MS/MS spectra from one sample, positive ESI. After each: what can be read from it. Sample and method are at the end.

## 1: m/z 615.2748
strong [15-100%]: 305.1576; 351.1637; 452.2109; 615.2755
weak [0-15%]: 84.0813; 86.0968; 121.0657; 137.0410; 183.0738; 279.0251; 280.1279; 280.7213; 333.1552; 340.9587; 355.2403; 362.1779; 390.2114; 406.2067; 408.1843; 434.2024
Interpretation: Ion C27H40N6NaO9+, likely [M+Na]+ of C27H40N6O9; structure open. Class: Polypeptides. This ion alone may not settle the call. Observed at 2.8 min.
Peaks: 84.0813 C5H10N+ | 86.0968 C5H12N+ | 121.0657 C8H9O+ | 183.0738 C6H12N2NaO3+ | 280.1279 C11H19N3NaO4+ | 333.1552 C15H25O8+ | 434.2024 C18H29N5NaO6+ | 615.2755 precursor

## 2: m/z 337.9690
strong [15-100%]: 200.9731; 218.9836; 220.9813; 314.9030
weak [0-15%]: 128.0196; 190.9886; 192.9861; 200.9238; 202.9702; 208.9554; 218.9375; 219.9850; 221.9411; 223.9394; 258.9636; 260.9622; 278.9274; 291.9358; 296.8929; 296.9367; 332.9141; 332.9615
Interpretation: Reads as inorganic or metal-containing ion. Observed at 0.5 min.

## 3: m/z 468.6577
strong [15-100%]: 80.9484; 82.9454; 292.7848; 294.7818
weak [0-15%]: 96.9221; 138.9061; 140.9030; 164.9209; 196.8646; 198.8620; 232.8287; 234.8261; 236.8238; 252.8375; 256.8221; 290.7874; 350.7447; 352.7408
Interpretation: Reads as inorganic or metal-containing ion. Observed at 0.8 min.

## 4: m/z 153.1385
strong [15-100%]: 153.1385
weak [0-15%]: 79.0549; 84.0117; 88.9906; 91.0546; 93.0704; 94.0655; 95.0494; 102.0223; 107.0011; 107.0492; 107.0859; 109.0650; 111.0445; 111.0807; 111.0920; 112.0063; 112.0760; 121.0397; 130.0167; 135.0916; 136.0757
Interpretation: Tentative composition C9H17N2+. The call may need more than this one scan. Observed at 1.5 min.

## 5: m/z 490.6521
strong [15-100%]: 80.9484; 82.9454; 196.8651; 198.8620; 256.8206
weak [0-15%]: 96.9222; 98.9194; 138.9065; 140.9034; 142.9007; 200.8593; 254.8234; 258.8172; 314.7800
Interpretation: Reads as inorganic or metal-containing ion. Observed at 0.8 min.

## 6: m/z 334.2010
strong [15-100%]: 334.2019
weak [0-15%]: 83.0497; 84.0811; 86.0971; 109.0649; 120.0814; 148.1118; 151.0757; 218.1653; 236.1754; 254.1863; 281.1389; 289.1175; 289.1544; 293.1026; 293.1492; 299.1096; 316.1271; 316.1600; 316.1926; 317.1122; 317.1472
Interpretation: Tentative composition C19H28NO4+. The call may need more than this one scan. Observed at 3.0 min.

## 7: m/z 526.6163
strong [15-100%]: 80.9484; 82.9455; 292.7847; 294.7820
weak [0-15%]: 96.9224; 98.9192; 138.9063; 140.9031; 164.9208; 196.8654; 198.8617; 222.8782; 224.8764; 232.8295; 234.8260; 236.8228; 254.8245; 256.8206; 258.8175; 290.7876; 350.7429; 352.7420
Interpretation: Reads as inorganic or metal-containing ion. Observed at 0.8 min.

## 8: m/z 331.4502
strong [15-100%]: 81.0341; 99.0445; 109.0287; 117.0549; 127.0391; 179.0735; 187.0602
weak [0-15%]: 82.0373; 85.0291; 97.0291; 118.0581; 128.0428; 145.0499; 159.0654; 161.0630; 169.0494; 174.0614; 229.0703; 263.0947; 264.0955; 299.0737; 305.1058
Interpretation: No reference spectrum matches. Formula: undetermined. Small ions: 127.0391 C6H7O3+, 117.0549 C5H9O3+, 109.0287 C6H5O2+, 99.0445 C5H7O2+, 97.0291 C5H5O2+, 81.0341 C5H5O+. Observed at 2.9 min.

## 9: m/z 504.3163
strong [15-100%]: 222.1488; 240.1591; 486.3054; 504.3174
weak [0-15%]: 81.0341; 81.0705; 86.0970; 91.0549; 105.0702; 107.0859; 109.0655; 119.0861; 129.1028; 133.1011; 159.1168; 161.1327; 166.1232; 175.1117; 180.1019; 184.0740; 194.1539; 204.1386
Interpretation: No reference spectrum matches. Formula: undetermined. Small ions: 166.1232 C10H16NO+, 161.1327 C12H17+, 159.1168 C12H15+, 133.1011 C10H13+, 129.1028 C6H13N2O+, 119.0861 C9H11+, 109.0655 C7H9O+, 107.0859 C8H11+, 105.0702 C8H9+, 86.0970 C5H12N+, 81.0705 C6H9+, 81.0341 C5H5O+. Observed at 3.4 min.

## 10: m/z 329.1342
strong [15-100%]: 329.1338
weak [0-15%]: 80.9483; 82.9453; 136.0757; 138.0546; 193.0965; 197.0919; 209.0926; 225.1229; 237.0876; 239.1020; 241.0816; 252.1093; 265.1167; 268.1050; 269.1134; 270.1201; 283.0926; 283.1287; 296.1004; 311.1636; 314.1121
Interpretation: Ion C14H21N2O7+, likely [M+H]+ of C14H20N2O7; structure open. Observed at 0.9 min.
Peaks: 136.0757 C8H10NO+ | 138.0546 C7H8NO2+ | 197.0919 C9H13N2O3+ | 209.0926 C10H13N2O3+ | 225.1229 C11H17N2O3+ | 237.0876 C11H13N2O4+ (C3H8O3 lost) | 241.0816 C10H13N2O5+ (C4H8O2 lost) | 252.1093 C9H18NO7+ (C5H3N lost) | 268.1050 C12H16N2O5+• | 269.1134 C12H17N2O5+ (C2H4O2 lost) | 283.0926 C12H15N2O6+ (C2H6O lost) | 283.1287 C13H19N2O5+ (CH2O2 lost) | 296.1004 C13H16N2O6+• | 314.1121 C13H18N2O7+• | 329.1338 precursor
Chance of each structure for C14H20N2O7 [M+H]+: CC=C(NC1=C(OC)C(=NCC(=O)O)CC(O)(CO)C1)C(=O)O, p=34% | COC1=C(NCC(=O)O)CC(=CO)C=C1NC(C(=O)O)C(C)O, p=7% | not listed, p=59%

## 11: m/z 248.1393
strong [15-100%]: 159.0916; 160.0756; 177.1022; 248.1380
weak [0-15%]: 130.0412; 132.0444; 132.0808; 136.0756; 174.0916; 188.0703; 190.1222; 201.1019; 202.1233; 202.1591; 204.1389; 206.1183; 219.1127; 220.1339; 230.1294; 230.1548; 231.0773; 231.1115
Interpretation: [M+H]+ of C13H17N3O2; best candidate, uncertain: 3-amino-N-[2-(5-hydroxy-1H-indol-3-yl)ethyl]propanamide, NCCC(=O)NCCc1c[nH]c2ccc(O)cc12. Observed at 2.7 min.
Peaks: 130.0412 C7H4N3+ | 132.0808 C9H10N+ | 159.0916 C10H11N2+ (C3H7NO2 lost) | 160.0756 C10H10NO+ (C3H8N2O lost) | 177.1022 C10H13N2O+ (C3H5NO lost) | 201.1019 C12H13N2O+ (CH5NO lost) | 219.1127 C12H15N2O2+ (CH3N lost) | 230.1294 C13H16N3O+ (H2O lost) | 248.1380 precursor
Chance of each structure for C13H17N3O2 [M+H]+: 3-amino-N-[2-(5-hydroxy-1H-indol-3-yl)ethyl]propanamide, NCCC(=O)NCCc1c[nH]c2ccc(O)cc12, p=68% | not listed, p=32%

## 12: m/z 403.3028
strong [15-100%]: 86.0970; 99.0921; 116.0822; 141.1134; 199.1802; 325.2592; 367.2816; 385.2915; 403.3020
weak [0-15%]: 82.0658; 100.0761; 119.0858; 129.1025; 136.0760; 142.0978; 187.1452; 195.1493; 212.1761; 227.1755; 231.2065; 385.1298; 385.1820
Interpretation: Tentative composition C18H39N6O4+. This ion alone may not settle the call. Observed at 3.2 min.
Peaks: 82.0658 C5H8N+ | 86.0970 C5H12N+ | 99.0921 C5H11N2+ | 100.0761 C5H10NO+ | 116.0822 C4H10N3O+ | 119.0858 C9H11+ | 129.1025 C6H13N2O+ | 136.0760 C8H10NO+ | 141.1134 C6H13N4+ | 142.0978 C6H12N3O+ | 187.1452 C9H19N2O2+ | 195.1493 C11H19N2O+ | 199.1802 C11H23N2O+ | 212.1761 C11H22N3O+ | 227.1755 C12H23N2O2+ | 231.2065 C12H27N2O2+ | 367.2816 C18H35N6O2+ (2 H2O lost) | 403.3020 precursor

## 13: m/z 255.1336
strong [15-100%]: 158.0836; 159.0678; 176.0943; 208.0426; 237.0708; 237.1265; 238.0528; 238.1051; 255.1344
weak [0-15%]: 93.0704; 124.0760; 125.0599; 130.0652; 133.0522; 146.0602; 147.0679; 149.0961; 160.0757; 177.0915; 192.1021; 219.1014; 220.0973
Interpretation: Tentative composition C12H19N2O4+. Observed at 2.0 min.
Peaks: 93.0704 C7H9+ | 124.0760 C7H10NO+ | 125.0599 C7H9O2+ | 130.0652 C9H8N+ | 133.0522 C8H7NO+• | 146.0602 C9H8NO+ | 147.0679 C9H9NO+• | 149.0961 C10H13O+ | 158.0836 C10H10N2+• | 159.0678 C10H9NO+• | 160.0757 C10H10NO+ (C2H9NO3 lost) | 176.0943 C10H12N2O+• | 177.0915 C11H13O2+ (CH6N2O2 lost) | 192.1021 C11H14NO2+ (CH5NO2 lost) | 220.0973 C12H14NO3+ (H2O + NH3 lost) | 255.1344 precursor

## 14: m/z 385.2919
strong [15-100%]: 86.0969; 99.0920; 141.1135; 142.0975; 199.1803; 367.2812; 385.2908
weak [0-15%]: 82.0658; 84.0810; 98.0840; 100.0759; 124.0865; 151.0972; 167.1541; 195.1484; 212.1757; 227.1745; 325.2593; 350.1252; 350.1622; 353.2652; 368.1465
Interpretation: Ion C18H37N6O3+, likely [M+H]+ of C18H36N6O3; structure open. Observed at 3.3 min.
Peaks: 82.0658 C5H8N+ | 86.0969 C5H12N+ | 99.0920 C5H11N2+ | 100.0759 C5H10NO+ | 141.1135 C6H13N4+ | 142.0975 C6H12N3O+ | 199.1803 C11H23N2O+ | 212.1757 C11H22N3O+ | 385.2908 precursor
Chance of each structure for C18H36N6O3 [M+H]+: CC(C)CC(N)C(=O)NC(CC(C)C)C(=O)NC(C=O)CCCN=C(N)N, p=18% | CCC(C)C(NC(=O)C(N)CC(C)C)C(=O)NC(C=O)CCCN=C(N)N, p=3% | not listed, p=79%

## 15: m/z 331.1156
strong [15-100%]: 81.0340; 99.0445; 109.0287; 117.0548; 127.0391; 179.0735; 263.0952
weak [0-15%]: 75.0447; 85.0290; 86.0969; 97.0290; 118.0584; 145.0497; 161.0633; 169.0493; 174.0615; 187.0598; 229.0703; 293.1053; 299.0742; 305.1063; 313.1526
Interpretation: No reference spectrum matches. Formula: undetermined. Small ions: 145.0497 C6H9O4+, 127.0391 C6H7O3+, 117.0548 C5H9O3+, 109.0287 C6H5O2+, 99.0445 C5H7O2+, 97.0290 C5H5O2+, 85.0290 C4H5O2+, 81.0340 C5H5O+. Observed at 2.8 min.

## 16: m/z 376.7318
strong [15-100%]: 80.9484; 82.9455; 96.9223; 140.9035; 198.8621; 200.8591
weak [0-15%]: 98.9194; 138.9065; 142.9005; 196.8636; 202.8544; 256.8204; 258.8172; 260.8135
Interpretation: Reads as inorganic or metal-containing ion. Observed at 0.7 min.

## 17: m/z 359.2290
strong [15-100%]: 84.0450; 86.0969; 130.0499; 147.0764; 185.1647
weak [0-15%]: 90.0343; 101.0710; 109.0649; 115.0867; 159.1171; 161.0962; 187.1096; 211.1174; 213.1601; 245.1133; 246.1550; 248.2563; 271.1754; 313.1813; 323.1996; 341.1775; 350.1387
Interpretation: Ion C16H31N4O5+, likely [M+H]+ of C16H30N4O5; structure open. Observed at 1.3 min.
Peaks: 84.0450 C4H6NO+ | 86.0969 C5H12N+ | 101.0710 C4H9N2O+ | 130.0499 C5H8NO3+ | 147.0764 C5H11N2O3+ | 185.1647 C10H21N2O+ | 213.1601 C11H21N2O2+
Chance of each structure for C16H30N4O5 [M+H]+: Val-Leu-Gln, CC(C)CC(NC(=O)C(N)C(C)C)C(=O)NC(CCC(N)=O)C(=O)O, p=21% | Val-Ile-Gln, CCC(C)C(NC(=O)C(N)C(C)C)C(=O)NC(CCC(N)=O)C(=O)O, p=12% | not listed, p=67%

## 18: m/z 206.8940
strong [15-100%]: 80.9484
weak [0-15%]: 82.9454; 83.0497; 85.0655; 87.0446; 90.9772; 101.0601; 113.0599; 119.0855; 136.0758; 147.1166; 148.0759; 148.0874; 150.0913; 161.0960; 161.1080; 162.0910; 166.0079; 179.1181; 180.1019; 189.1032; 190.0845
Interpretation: Probably not a sample metabolite as such: salt cluster ion, CHO2Cl2Na4+. Observed at 0.8 min.

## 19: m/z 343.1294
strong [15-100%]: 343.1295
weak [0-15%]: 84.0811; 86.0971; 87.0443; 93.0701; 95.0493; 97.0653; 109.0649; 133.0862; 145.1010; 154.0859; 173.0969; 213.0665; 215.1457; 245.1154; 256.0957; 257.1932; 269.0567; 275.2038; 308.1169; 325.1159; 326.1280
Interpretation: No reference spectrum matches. Formula: undetermined. Small ions: 133.0862 C6H13O3+, 109.0649 C7H9O+, 97.0653 C6H9O+, 95.0493 C6H7O+, 93.0701 C7H9+, 87.0443 C4H7O2+, 86.0971 C5H12N+, 84.0811 C5H10N+. Observed at 3.7 min.

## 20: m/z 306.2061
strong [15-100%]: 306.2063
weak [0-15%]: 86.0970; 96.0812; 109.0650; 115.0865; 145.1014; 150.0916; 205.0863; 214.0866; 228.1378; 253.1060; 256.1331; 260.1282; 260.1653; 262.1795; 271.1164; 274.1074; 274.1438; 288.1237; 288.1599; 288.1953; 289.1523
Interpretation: Tentative composition C18H28NO3+. This scan alone may not settle the call. Observed at 3.6 min.

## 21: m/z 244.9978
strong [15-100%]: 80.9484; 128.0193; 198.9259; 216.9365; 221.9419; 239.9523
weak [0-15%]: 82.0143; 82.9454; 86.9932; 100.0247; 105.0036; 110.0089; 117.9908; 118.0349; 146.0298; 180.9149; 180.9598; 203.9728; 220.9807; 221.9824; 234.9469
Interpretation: Reads as inorganic or metal-containing ion. Observed at 0.6 min.

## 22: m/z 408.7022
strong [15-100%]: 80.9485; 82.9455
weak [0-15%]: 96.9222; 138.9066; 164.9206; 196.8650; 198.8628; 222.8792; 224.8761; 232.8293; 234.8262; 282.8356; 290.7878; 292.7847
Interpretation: Reads as inorganic or metal-containing ion. Observed at 0.7 min.

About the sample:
Source given for the study: environmental samples
Mass spectrometer: Q Exactive
Preparation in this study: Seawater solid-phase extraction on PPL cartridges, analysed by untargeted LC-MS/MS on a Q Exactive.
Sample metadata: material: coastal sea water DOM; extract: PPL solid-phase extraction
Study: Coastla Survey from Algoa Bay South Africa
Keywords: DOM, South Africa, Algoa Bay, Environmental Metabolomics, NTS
